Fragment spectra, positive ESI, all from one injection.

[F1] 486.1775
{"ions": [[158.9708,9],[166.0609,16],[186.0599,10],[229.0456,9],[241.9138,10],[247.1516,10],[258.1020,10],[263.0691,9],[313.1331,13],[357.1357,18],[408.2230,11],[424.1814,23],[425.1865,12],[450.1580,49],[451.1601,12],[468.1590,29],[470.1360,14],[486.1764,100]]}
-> Not annotated. tR 3.3 min.

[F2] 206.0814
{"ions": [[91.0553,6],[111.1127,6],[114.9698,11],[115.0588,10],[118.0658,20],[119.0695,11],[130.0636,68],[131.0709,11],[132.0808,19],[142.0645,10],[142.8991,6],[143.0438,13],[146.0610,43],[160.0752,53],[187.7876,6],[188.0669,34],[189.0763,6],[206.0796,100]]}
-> Likely Indolelactic acid, O=C(O)C(O)Cc1c[nH]c2ccccc12 (C11H11NO3, [M+H]+). tR 3.1 min.

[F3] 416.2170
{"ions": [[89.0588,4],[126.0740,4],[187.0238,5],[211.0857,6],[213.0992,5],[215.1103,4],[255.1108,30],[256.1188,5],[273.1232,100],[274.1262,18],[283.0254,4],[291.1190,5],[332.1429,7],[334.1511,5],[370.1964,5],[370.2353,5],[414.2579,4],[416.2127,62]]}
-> Candidate ion formulas, none certain: C18H36NNaO6P+, score 0.12. tR 3.2 min.

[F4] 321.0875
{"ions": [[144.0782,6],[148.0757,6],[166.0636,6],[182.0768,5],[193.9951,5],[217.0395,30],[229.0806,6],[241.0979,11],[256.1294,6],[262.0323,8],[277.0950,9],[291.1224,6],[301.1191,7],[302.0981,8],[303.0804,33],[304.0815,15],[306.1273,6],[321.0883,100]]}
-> Likely metal adduct ion. This scan alone may not settle the call. tR 3.4 min.

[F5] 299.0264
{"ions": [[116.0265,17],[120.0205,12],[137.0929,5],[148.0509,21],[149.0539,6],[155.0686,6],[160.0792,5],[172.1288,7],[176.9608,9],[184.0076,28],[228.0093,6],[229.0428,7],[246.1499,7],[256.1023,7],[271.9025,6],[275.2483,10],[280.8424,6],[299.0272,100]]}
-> Best ion formula, uncertain: C10H11N4O3S2+. This scan alone may not settle the call. tR 3.0 min.

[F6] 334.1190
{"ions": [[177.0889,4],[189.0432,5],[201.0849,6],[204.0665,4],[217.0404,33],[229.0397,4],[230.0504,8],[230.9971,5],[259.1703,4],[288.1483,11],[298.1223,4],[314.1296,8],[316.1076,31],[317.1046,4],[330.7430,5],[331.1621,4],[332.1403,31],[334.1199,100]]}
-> The ion is C16H17FN3O4+. This scan alone may not settle the call. tR 3.4 min.

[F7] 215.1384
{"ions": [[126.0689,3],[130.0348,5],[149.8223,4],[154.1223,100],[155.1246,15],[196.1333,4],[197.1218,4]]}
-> [M+H]+ of C10H18N2O3; best candidate, uncertain: Dethiobiotin, CC1NC(=O)NC1CCCCCC(=O)O. This scan alone may not settle the call. tR 3.1 min.
Peak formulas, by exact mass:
154.1223 C9H16NO+ loss of CH3NO2
Candidates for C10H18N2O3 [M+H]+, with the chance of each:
Dethiobiotin, CC1NC(=O)NC1CCCCCC(=O)O: 67%
none of these: 33%

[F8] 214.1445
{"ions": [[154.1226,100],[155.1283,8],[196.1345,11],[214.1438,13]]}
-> Best ion formula, uncertain: C11H20NO3+. This ion alone may not settle the call. tR 3.3 min.
Peak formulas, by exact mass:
154.1226 C9H16NO+ loss of C2H4O2
214.1438 C11H20NO3+ precursor

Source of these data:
Sample origin: Homo sapiens
Mass spectrometer: maXis
Study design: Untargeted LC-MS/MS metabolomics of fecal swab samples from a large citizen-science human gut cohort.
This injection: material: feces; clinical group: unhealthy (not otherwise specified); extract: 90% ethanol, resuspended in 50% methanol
Study: AmericanGut3K dataset
